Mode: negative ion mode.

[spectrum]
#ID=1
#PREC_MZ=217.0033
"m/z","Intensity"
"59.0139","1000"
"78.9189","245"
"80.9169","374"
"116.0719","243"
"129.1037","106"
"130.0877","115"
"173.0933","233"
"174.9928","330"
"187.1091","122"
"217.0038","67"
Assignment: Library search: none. No confident formula. Precursor loses C2H2O to 174.9928. The spectrum may be mixed. RT 6.3 min. Energy setting: 77.

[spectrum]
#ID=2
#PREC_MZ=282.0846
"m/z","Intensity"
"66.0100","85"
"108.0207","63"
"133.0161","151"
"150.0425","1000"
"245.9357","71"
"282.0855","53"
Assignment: [M-H]- of C10H13N5O5, probably Guanosine, Nc1nc2c(ncn2C2OC(CO)C(O)C2O)c(=O)[nH]1. Likely class: Purine nucleosides. RT 6.3 min. Energy setting: 77.
Annotated peaks: 108.0207 C4H2N3O- | 150.0425 C5H4N5O- | 282.0855 C10H12N5O5- (precursor)
Chance of each structure for C10H13N5O5 [M-H]-: Guanosine, Nc1nc2c(ncn2C2OC(CO)C(O)C2O)c(=O)[nH]1, p=0.83 | something else, p=0.17

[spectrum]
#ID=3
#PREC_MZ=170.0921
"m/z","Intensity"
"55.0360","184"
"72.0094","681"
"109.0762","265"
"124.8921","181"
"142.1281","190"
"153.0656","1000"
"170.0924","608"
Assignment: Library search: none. No confident formula. Precursor loses NH3 to 153.0656. RT 6.3 min. Energy setting: 77.

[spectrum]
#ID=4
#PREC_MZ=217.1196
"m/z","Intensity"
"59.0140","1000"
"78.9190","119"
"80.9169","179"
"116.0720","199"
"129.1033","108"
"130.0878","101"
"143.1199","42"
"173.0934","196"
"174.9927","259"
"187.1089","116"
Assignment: Likely formula C9H18N2O4 ([M-H]-, ion C9H17N2O4-). The spectrum may be mixed. RT 6.3 min. Energy setting: 77.
Annotated peaks: 59.0140 C2H3O2- | 116.0720 C5H10NO2- | 129.1033 C6H13N2O- | 130.0878 C6H12NO2- | 143.1199 C7H15N2O- | 173.0934 C7H13N2O3- | 187.1089 C8H15N2O3-

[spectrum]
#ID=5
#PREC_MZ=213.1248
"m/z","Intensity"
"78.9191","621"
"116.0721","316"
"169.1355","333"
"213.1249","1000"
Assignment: Tentative composition C10H17N2O3-. RT 6.3 min. Energy setting: 77.
Annotated peaks: 116.0721 C5H10NO2- | 169.1355 C9H17N2O- | 213.1249 C10H17N2O3- (precursor)

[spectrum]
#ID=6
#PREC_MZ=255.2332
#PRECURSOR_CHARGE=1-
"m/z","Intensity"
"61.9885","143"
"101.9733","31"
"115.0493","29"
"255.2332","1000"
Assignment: Composition C16H31O2-; not identified further. RT 6.3 min. Energy setting: 77.

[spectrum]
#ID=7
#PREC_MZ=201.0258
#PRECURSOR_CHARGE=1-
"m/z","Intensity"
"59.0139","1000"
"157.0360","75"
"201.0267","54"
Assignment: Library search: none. Tentative formulas, best first: C5H13O4S2-, score 0.11. RT 6.3 min. Energy setting: 77.

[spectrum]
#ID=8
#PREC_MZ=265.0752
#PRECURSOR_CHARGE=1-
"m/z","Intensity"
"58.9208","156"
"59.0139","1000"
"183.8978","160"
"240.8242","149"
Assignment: Tentative composition C10H17O6S-. This scan alone may not settle the call. RT 6.3 min. Energy setting: 77.
Annotated peaks: 59.0139 C2H3O2-

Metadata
Species: Escherichia coli
Mass spectrometer: Thermo Orbitrap Exploris 240
Sample: dose: 4x MIC; material: bacterial cell pellet; time: 4 h; strain: clinical isolate
Study: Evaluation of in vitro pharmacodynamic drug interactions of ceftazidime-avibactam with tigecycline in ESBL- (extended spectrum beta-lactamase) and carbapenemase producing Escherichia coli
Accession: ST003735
